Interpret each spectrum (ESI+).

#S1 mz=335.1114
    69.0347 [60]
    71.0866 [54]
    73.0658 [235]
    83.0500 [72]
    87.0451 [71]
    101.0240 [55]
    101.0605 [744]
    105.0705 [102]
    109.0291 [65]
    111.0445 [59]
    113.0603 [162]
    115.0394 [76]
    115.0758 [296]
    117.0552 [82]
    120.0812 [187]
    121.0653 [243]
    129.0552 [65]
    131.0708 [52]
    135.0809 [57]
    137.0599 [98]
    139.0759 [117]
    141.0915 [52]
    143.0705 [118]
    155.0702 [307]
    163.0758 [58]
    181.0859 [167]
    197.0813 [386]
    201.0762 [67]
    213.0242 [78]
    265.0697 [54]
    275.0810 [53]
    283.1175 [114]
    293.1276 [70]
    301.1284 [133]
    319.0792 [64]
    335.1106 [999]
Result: Tentative formulas, best first: C17H19O7+, score 0.53. The first would be C17H18O7 as [M+H]+. If C17H19O7+: fragment formulas: 201.0762 C9H13O5+, 197.0813 C10H13O4+, 181.0859 C10H13O3+, 163.0758 C10H11O2+, 155.0702 C8H11O3+, 143.0705 C7H11O3+, 141.0915 C8H13O2+, 139.0759 C8H11O2+, 137.0599 C8H9O2+, 131.0708 C6H11O3+, 129.0552 C6H9O3+, 117.0552 C5H9O3+, 115.0758 C6H11O2+, 115.0394 C5H7O3+, 113.0603 C6H9O2+, 111.0445 C6H7O2+, 109.0291 C6H5O2+, 105.0705 C8H9+, 101.0605 C5H9O2+, 101.0240 C4H5O3+, 87.0451 C4H7O2+, 83.0500 C5H7O+, 73.0658 C4H9O+, 71.0866 C5H11+. RT 316 s.

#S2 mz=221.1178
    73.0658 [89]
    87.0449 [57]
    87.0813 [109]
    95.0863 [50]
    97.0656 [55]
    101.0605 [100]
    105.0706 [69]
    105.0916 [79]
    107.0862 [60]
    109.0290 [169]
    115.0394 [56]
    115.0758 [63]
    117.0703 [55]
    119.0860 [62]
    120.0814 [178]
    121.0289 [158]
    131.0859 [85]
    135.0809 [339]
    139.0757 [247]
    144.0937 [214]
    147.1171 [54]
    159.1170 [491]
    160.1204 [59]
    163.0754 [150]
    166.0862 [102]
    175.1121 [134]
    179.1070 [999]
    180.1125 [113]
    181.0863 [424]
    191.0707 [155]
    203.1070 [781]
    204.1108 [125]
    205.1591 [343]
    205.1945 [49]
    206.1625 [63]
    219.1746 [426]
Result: Precursor loses H2O to 203.1070, C2H2O to 179.1070, CH2O2 to 175.1121. Tentative formulas, best first: C13H17O3+, score 0.89. If C13H17O3+: fragment formulas: 203.1070 C13H15O2+, 191.0707 C11H11O3+, 181.0863 C10H13O3+, 179.1070 C11H15O2+, 175.1121 C12H15O+, 163.0754 C10H11O2+, 159.1170 C12H15+, 147.1171 C11H15+, 139.0757 C8H11O2+, 131.0859 C10H11+, 121.0289 C7H5O2+, 119.0860 C9H11+, 117.0703 C9H9+, 115.0758 C6H11O2+, 115.0394 C5H7O3+, 109.0290 C6H5O2+, 107.0862 C8H11+, 105.0916 C5H13O2+, 105.0706 C8H9+, 101.0605 C5H9O2+, 97.0656 C6H9O+, 95.0863 C7H11+, 87.0813 C5H11O+, 87.0449 C4H7O2+, 73.0658 C4H9O+. RT 316 s.

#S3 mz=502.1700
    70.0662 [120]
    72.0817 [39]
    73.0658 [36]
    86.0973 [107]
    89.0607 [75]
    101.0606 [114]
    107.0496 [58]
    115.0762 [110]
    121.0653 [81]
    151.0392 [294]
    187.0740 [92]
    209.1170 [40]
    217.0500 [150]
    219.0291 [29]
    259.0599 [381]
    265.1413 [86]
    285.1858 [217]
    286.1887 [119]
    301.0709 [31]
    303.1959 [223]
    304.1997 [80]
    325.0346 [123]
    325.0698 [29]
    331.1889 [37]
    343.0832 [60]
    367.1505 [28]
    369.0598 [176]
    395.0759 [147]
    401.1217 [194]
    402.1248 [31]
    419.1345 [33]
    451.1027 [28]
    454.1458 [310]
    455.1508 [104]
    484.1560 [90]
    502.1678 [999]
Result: Small ions: 115.0762 C6H11O2+, 107.0496 C7H7O+, 101.0606 C5H9O2+, 89.0607 C4H9O2+, 86.0973 C5H12N+, 73.0658 C4H9O+, 72.0817 C4H10N+, 70.0662 C4H8N+. Often a marker: 89.0607 (polyethylene glycol unit), 86.0973 (leucine or isoleucine immonium), 70.0662 (proline immonium); isomers are possible. RT 317 s.

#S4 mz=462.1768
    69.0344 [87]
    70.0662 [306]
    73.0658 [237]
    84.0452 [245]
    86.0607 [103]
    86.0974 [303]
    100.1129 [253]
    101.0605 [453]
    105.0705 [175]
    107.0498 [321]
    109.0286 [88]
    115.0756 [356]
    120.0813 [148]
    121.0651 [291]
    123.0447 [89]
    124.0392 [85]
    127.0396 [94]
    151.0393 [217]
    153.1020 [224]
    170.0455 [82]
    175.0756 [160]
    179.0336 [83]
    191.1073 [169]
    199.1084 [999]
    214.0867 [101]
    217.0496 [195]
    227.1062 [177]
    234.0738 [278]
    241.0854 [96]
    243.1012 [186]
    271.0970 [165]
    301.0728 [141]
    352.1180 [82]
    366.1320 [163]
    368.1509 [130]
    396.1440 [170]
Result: Tentative composition C23H28NO9+. A better scan would help confirm this. RT 317 s.
Fragment ions: m/z 396.1440 C22H22NO6+; m/z 368.1509 C21H22NO5+; m/z 366.1320 C18H22O8+•; m/z 352.1180 C20H18NO5+; m/z 301.0728 C16H13O6+; m/z 271.0970 C16H15O4+; m/z 243.1012 C15H15O3+; m/z 241.0854 C15H13O3+; m/z 227.1062 C15H15O2+; m/z 217.0496 C12H9O4+; m/z 214.0867 C13H12NO2+; m/z 191.1073 C12H15O2+; m/z 179.0336 C9H7O4+; m/z 175.0756 C11H11O2+; m/z 170.0455 C7H8NO4+; m/z 151.0393 C8H7O3+; m/z 127.0396 C6H7O3+; m/z 124.0392 C6H6NO2+; m/z 123.0447 C7H7O2+; m/z 120.0813 C8H10N+; m/z 115.0756 C6H11O2+; m/z 109.0286 C6H5O2+; m/z 107.0498 C7H7O+; m/z 105.0705 C8H9+; m/z 101.0605 C5H9O2+; m/z 100.1129 C6H14N+; m/z 86.0974 C5H12N+; m/z 86.0607 C4H8NO+; m/z 84.0452 C4H6NO+; m/z 73.0658 C4H9O+; m/z 70.0662 C4H8N+; m/z 69.0344 C4H5O+

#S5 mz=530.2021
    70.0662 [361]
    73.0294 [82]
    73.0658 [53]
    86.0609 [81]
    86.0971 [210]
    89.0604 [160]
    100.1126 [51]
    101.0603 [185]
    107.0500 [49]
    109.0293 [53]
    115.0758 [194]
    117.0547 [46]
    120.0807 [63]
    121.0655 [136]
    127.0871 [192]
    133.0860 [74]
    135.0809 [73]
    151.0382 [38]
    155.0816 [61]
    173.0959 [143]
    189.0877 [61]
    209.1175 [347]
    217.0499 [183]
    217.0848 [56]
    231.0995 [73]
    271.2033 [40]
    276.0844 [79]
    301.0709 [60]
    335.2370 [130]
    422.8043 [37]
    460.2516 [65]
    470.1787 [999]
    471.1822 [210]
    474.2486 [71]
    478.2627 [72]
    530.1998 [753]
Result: Small ions: 127.0871 C6H11N2O+, 120.0807 C8H10N+, 115.0758 C6H11O2+, 109.0293 C6H5O2+, 101.0603 C5H9O2+, 100.1126 C6H14N+, 89.0604 C4H9O2+, 86.0971 C5H12N+, 86.0609 C4H8NO+, 73.0658 C4H9O+, 73.0294 C3H5O2+, 70.0662 C4H8N+. Often a marker: 89.0604 (polyethylene glycol unit), 86.0971 (leucine or isoleucine immonium), 70.0662 (proline immonium); isomers are possible. RT 318 s.

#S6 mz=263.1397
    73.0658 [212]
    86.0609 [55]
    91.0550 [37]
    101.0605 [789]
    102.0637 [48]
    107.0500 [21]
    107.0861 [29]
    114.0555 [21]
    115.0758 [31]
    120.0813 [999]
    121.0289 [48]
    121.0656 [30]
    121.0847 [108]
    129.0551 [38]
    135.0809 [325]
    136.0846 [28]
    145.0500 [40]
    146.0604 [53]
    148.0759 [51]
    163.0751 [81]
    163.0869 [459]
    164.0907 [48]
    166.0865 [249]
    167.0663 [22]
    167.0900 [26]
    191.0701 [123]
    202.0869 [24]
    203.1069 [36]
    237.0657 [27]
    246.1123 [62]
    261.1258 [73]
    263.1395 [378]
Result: Tentative composition C14H19N2O3+. This ion alone may not settle the call. RT 318 s.
Fragment ions: m/z 263.1395 C14H19N2O3+ (precursor); m/z 246.1123 C14H16NO3+; m/z 191.0701 C11H11O3+; m/z 166.0865 C9H12NO2+; m/z 163.0869 C9H11N2O+; m/z 163.0751 C10H11O2+; m/z 148.0759 C9H10NO+; m/z 146.0604 C9H8NO+; m/z 121.0289 C7H5O2+; m/z 120.0813 C8H10N+; m/z 101.0605 C5H9O2+; m/z 86.0609 C4H8NO+; m/z 73.0658 C4H9O+

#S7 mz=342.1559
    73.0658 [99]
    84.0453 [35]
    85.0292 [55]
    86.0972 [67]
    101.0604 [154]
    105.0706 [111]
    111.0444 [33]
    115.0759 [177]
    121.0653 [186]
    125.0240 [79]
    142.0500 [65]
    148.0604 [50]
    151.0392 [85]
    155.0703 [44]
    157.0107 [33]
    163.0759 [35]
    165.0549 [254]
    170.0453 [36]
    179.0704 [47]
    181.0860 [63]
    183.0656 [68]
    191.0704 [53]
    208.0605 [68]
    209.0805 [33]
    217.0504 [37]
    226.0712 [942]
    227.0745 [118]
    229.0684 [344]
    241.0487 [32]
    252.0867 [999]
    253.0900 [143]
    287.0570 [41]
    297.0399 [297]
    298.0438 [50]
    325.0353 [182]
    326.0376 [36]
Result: Small ions: 142.0500 C6H8NO3+, 125.0240 C6H5O3+, 115.0759 C6H11O2+, 105.0706 C8H9+, 101.0604 C5H9O2+, 86.0972 C5H12N+, 85.0292 C4H5O2+, 73.0658 C4H9O+. RT 318 s.

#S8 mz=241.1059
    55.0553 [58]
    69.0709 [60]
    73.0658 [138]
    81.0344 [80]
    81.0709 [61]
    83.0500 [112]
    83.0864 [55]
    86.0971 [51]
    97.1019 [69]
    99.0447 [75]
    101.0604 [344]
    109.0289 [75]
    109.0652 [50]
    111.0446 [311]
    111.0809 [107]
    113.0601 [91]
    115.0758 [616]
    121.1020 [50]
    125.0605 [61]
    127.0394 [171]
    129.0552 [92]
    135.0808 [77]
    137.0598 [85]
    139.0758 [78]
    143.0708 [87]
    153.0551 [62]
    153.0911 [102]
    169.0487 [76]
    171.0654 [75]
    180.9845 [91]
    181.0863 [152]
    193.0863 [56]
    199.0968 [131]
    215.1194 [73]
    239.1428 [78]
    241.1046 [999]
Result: Precursor loses C2H2O to 199.0968, C2H4O2 to 181.0863. Small ions: 143.0708 C7H11O3+, 129.0552 C6H9O3+, 127.0394 C6H7O3+, 125.0605 C7H9O2+, 115.0758 C6H11O2+, 113.0601 C6H9O2+, 111.0809 C7H11O+, 111.0446 C6H7O2+, 109.0652 C7H9O+, 109.0289 C6H5O2+, 101.0604 C5H9O2+, 99.0447 C5H7O2+, 97.1019 C7H13+, 86.0971 C5H12N+, 83.0864 C6H11+, 83.0500 C5H7O+, 81.0709 C6H9+, 73.0658 C4H9O+, 69.0709 C5H9+. Tentative formulas, best first: C12H17O5+, score 0.37. RT 319 s.

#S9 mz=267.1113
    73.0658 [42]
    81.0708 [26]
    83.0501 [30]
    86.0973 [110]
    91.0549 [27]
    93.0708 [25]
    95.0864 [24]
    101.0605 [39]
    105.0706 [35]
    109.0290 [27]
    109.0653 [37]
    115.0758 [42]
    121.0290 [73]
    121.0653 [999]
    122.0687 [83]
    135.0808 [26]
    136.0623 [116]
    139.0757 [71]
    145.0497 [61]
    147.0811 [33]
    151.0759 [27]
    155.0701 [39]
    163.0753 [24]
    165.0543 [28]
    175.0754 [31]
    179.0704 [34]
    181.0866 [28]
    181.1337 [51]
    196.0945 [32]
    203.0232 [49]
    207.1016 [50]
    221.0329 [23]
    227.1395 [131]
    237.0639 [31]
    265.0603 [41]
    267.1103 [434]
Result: Ion C14H16N2NaO2+, likely [M+Na]+ of C14H16N2O2; structure open. This ion alone may not settle the call. RT 319 s.
Fragment ions: m/z 267.1103 C14H16N2NaO2+ (precursor); m/z 139.0757 C8H11O2+; m/z 121.0290 C7H5O2+; m/z 115.0758 C6H11O2+; m/z 86.0973 C5H12N+; m/z 73.0658 C4H9O+

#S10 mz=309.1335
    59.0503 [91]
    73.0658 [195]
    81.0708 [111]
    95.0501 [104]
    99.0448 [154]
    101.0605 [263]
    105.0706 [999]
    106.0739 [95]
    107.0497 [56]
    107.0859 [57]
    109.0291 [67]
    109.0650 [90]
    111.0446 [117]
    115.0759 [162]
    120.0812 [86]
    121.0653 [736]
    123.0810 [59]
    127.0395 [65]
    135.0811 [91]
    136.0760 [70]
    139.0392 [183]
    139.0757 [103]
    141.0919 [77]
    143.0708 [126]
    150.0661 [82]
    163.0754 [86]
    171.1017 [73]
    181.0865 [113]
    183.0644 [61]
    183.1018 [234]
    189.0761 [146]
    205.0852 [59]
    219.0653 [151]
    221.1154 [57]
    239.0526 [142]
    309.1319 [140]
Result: Ion C16H21O6+, likely [M+H]+ of C16H20O6; structure open. RT 319 s.
Fragment ions: m/z 309.1319 C16H21O6+ (precursor); m/z 219.0653 C12H11O4+; m/z 189.0761 C8H13O5+; m/z 183.1018 C10H15O3+; m/z 181.0865 C10H13O3+; m/z 171.1017 C9H15O3+; m/z 163.0754 C10H11O2+; m/z 143.0708 C7H11O3+; m/z 141.0919 C8H13O2+; m/z 139.0757 C8H11O2+; m/z 139.0392 C7H7O3+; m/z 127.0395 C6H7O3+; m/z 123.0810 C8H11O+; m/z 115.0759 C6H11O2+; m/z 111.0446 C6H7O2+; m/z 109.0650 C7H9O+; m/z 109.0291 C6H5O2+; m/z 107.0859 C8H11+; m/z 107.0497 C7H7O+; m/z 105.0706 C8H9+; m/z 101.0605 C5H9O2+; m/z 99.0448 C5H7O2+; m/z 95.0501 C6H7O+; m/z 81.0708 C6H9+; m/z 73.0658 C4H9O+; m/z 59.0503 C3H7O+

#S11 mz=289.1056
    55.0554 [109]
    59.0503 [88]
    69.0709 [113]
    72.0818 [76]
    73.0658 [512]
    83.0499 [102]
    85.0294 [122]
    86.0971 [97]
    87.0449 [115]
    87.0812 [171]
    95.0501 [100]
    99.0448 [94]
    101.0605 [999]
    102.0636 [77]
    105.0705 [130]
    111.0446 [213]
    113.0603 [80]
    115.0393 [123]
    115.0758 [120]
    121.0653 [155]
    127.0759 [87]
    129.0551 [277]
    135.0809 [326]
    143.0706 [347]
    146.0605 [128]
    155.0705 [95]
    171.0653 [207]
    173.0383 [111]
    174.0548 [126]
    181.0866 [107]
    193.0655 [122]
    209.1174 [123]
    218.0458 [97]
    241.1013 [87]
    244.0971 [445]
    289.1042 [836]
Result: Small ions: 129.0551 C6H9O3+, 127.0759 C7H11O2+, 115.0758 C6H11O2+, 115.0393 C5H7O3+, 113.0603 C6H9O2+, 111.0446 C6H7O2+, 105.0705 C8H9+, 101.0605 C5H9O2+, 99.0448 C5H7O2+, 95.0501 C6H7O+, 87.0812 C5H11O+, 87.0449 C4H7O2+, 86.0971 C5H12N+, 85.0294 C4H5O2+, 83.0499 C5H7O+, 73.0658 C4H9O+, 72.0818 C4H10N+, 69.0709 C5H9+. RT 320 s.

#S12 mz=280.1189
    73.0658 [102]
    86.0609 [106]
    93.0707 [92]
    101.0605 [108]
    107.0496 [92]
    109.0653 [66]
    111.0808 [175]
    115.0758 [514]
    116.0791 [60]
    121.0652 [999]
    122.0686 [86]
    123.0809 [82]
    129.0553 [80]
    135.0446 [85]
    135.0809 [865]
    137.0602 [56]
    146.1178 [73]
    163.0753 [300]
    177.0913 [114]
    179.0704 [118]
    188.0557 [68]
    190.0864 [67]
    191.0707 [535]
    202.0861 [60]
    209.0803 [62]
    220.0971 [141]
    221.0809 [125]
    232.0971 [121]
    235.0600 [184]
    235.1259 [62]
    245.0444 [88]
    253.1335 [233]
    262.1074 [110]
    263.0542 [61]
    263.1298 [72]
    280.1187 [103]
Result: Tentative formulas, best first: C14H18NO5+, score 0.79. The first would be C14H17NO5 as [M+H]+. If C14H18NO5+: peaks explained: 262.1074 C14H16NO4+, 235.0600 C12H11O5+, 232.0971 C13H14NO3+, 221.0809 C12H13O4+, 220.0971 C12H14NO3+, 202.0861 C12H12NO2+, 191.0707 C11H11O3+, 190.0864 C11H12NO2+, 188.0557 C7H10NO5+, 179.0704 C10H11O3+, 177.0913 C11H13O2+, 163.0753 C10H11O2+, 137.0602 C8H9O2+, 135.0446 C8H7O2+, 129.0553 C6H9O3+, 123.0809 C8H11O+, 115.0758 C6H11O2+, 111.0808 C7H11O+, 109.0653 C7H9O+, 107.0496 C7H7O+, 101.0605 C5H9O2+, 93.0707 C7H9+, 86.0609 C4H8NO+, 73.0658 C4H9O+. RT 320 s.

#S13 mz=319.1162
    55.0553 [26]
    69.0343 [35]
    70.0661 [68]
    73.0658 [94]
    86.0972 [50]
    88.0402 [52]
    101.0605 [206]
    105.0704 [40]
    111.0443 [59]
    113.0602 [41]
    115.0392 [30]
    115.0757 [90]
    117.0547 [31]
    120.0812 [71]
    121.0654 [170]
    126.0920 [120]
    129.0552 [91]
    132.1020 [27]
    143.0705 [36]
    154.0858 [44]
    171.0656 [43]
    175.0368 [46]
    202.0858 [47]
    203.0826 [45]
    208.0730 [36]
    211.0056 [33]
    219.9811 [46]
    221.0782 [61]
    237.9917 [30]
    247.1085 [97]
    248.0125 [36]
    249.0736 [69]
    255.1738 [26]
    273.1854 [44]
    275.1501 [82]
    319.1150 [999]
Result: Small ions: 129.0552 C6H9O3+, 126.0920 C7H12NO+, 120.0812 C8H10N+, 117.0547 C5H9O3+, 115.0392 C5H7O3+, 113.0602 C6H9O2+, 105.0704 C8H9+, 101.0605 C5H9O2+, 88.0402 C3H6NO2+, 86.0972 C5H12N+, 73.0658 C4H9O+, 70.0661 C4H8N+, 69.0343 C4H5O+. Often a marker: 120.0812 (phenylalanine immonium), 86.0972 (leucine or isoleucine immonium), 70.0661 (proline immonium); isomers are possible. RT 320 s.

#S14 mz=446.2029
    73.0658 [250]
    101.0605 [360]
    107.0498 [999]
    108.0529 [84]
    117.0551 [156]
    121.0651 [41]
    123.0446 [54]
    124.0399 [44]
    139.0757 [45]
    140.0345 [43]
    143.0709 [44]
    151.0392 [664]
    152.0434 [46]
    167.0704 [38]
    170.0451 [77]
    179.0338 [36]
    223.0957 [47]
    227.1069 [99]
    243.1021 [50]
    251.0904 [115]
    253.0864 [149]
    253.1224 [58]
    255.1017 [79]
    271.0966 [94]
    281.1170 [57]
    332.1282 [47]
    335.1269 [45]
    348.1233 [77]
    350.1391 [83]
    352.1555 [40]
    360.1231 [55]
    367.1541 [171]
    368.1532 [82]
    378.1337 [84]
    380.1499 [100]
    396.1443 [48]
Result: Small ions: 123.0446 C7H7O2+, 117.0551 C5H9O3+, 107.0498 C7H7O+, 101.0605 C5H9O2+, 73.0658 C4H9O+. RT 321 s.

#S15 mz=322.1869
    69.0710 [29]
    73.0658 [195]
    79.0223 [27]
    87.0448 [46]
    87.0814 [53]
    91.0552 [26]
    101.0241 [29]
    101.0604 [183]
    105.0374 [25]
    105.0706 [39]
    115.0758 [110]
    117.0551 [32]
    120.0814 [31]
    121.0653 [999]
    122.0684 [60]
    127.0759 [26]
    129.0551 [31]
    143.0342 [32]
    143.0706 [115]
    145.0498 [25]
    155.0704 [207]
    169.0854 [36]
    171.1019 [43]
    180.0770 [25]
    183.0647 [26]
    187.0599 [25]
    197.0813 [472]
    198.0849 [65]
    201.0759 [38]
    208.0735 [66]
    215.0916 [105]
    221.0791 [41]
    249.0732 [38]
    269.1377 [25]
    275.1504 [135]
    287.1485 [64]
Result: Ion C14H28NO7+, likely [M+NH4]+ of C14H24O7; structure open. A better scan would help confirm this. RT 321 s.
Fragment ions: m/z 287.1485 C14H23O6+; m/z 275.1504 C13H23O6+; m/z 171.1019 C9H15O3+; m/z 155.0704 C8H11O3+; m/z 143.0706 C7H11O3+; m/z 115.0758 C6H11O2+; m/z 101.0604 C5H9O2+; m/z 87.0814 C5H11O+; m/z 87.0448 C4H7O2+; m/z 73.0658 C4H9O+

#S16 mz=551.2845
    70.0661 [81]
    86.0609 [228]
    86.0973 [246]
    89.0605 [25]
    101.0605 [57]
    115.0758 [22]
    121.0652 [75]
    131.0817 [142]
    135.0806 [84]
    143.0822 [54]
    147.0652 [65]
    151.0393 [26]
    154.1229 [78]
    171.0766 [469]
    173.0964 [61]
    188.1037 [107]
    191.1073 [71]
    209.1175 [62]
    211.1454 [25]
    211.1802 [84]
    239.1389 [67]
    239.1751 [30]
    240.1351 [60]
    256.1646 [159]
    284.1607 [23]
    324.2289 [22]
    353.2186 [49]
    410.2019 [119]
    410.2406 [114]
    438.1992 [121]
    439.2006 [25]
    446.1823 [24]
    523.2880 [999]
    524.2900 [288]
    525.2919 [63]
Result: Small ions: 171.0766 C7H11N2O3+, 131.0817 C5H11N2O2+, 101.0605 C5H9O2+, 86.0973 C5H12N+, 86.0609 C4H8NO+, 70.0661 C4H8N+. Often a marker: 86.0973 (leucine or isoleucine immonium); isomers are possible. RT 322 s.

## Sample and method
Source: Fusarium fujikuroi
Acquired on: Q Exactive
Material: culture extract
Medium: low-nitrogen ICI medium (6 mM NH4NO3)
Treatment: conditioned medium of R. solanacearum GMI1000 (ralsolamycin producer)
Data set: Fusarium
Keywords: Co-Culture 10% ICI 100% ICI
MassIVE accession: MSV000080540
